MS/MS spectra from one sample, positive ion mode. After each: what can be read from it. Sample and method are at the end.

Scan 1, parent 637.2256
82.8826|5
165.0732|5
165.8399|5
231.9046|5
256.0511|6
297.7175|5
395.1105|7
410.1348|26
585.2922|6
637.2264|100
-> Best ion formula, uncertain: C32H38NaO12+. Likely class: Furanoid lignans. Observed at 5.4 min.
Peaks: 256.0511 = C16H9NaO2+•; 395.1105 = C20H20NaO7+; 410.1348 = C21H23NaO7+•; 637.2264 = C32H38NaO12+ (precursor)
Candidates for C32H38O12 [M+Na]+, with the chance of each: buddlenol C, COc1cc(C(O)C(CO)Oc2c(OC)cc(C3OCC4C(c5cc(OC)c(O)c(OC)c5)OCC34)cc2OC)ccc1O, p=12%; none of these, p=88%

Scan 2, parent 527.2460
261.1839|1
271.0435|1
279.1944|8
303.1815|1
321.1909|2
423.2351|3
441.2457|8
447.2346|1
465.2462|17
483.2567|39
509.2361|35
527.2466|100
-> Likely formula C24H40O11 ([M+Na]+, ion C24H40NaO11+). Observed at 5.5 min.
Peaks: 279.1944 = C15H28NaO3+; 465.2462 = C23H38NaO8+ (loss of CH2O3); 483.2567 = C23H40NaO9+ (loss of CO2); 509.2361 = C24H38NaO10+ (loss of H2O); 527.2466 = C24H40NaO11+ (precursor)

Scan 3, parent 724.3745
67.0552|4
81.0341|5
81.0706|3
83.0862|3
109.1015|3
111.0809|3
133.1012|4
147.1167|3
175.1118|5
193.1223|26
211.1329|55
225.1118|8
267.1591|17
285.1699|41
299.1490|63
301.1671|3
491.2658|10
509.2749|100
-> Ion formula C33H58NO16+; adduct and structure open. Observed at 5.5 min.
Peaks: 67.0552 = C5H7+; 81.0341 = C5H5O+; 133.1012 = C10H13+; 175.1118 = C12H15O+; 193.1223 = C12H17O2+; 211.1329 = C12H19O3+; 267.1591 = C15H23O4+; 285.1699 = C15H25O5+; 299.1490 = C15H23O6+

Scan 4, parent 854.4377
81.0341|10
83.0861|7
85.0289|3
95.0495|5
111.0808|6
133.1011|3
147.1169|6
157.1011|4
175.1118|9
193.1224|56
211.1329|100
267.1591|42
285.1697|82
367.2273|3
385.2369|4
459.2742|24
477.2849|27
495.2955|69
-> Best ion formula, uncertain: C39H68NO19+. Observed at 5.5 min.

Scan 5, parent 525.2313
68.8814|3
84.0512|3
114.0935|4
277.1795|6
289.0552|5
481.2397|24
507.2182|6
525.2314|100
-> Ion formula C24H38NaO11+; adduct and structure open. A better scan would help confirm this. Observed at 5.4 min.

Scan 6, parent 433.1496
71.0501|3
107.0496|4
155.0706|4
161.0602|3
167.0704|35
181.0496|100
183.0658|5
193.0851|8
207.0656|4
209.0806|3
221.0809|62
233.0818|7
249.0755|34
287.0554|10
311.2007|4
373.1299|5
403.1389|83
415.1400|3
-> Likely formula C22H24O9 ([M+H]+, ion C22H25O9+). Observed at 5.5 min.
Peaks: 107.0496 = C7H7O+; 155.0706 = C8H11O3+; 167.0704 = C9H11O3+; 181.0496 = C9H9O4+; 183.0658 = C9H11O4+; 221.0809 = C12H13O4+; 233.0818 = C13H13O4+; 287.0554 = C15H11O6+ (loss of C7H14O3); 373.1299 = C20H21O7+ (loss of C2H4O2)
Candidates for C22H24O9 [M+H]+, with the chance of each: C=C(C(=O)c1cc(OC)c(O)c(OC)c1)C(CO)C(=O)c1cc(OC)c(O)c(OC)c1, p=18%; COc1cc(C2OC(=O)C3C(c4cc(OC)c(O)c(OC)c4)OCC23)cc(OC)c1O (in silico), p=9%; none of these, p=73%

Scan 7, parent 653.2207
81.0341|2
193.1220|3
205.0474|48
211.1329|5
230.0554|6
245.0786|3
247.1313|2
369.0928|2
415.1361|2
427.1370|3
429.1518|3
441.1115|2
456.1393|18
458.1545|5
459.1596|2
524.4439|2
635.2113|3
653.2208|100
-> Likely formula C32H38O13 ([M+Na]+, ion C32H38NaO13+). Observed at 5.5 min.
Peaks: 81.0341 = C5H5O+; 193.1220 = C12H17O2+; 205.0474 = C9H10NaO4+; 211.1329 = C12H19O3+; 230.0554 = C11H11NaO4+•; 245.0786 = C12H14NaO4+; 247.1313 = C13H20NaO3+; 427.1370 = C21H24NaO8+; 635.2113 = C32H36NaO12+ (loss of H2O); 653.2208 = C32H38NaO13+ (precursor)

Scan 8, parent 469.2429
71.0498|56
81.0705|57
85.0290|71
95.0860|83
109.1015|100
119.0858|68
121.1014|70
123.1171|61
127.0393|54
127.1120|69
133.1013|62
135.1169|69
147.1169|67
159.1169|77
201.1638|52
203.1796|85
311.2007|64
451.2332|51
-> Best ion formula, uncertain: C24H37O9+. Observed at 5.5 min.
Peaks: 71.0498 = C4H7O+; 81.0705 = C6H9+; 85.0290 = C4H5O2+; 95.0860 = C7H11+; 109.1015 = C8H13+; 119.0858 = C9H11+; 121.1014 = C9H13+; 123.1171 = C9H15+; 127.0393 = C6H7O3+; 127.1120 = C8H15O+; 133.1013 = C10H13+; 135.1169 = C10H15+; 147.1169 = C11H15+; 159.1169 = C12H15+; 201.1638 = C15H21+; 203.1796 = C15H23+; 311.2007 = C21H27O2+ (loss of C3H10O7); 451.2332 = C24H35O8+ (loss of H2O)

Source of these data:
Organism or sample type: Cercis canadensis
Mass spectrometer: Orbitrap Fusion
This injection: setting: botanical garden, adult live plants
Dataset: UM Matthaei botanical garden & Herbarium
Keywords: Plant peptides
Repository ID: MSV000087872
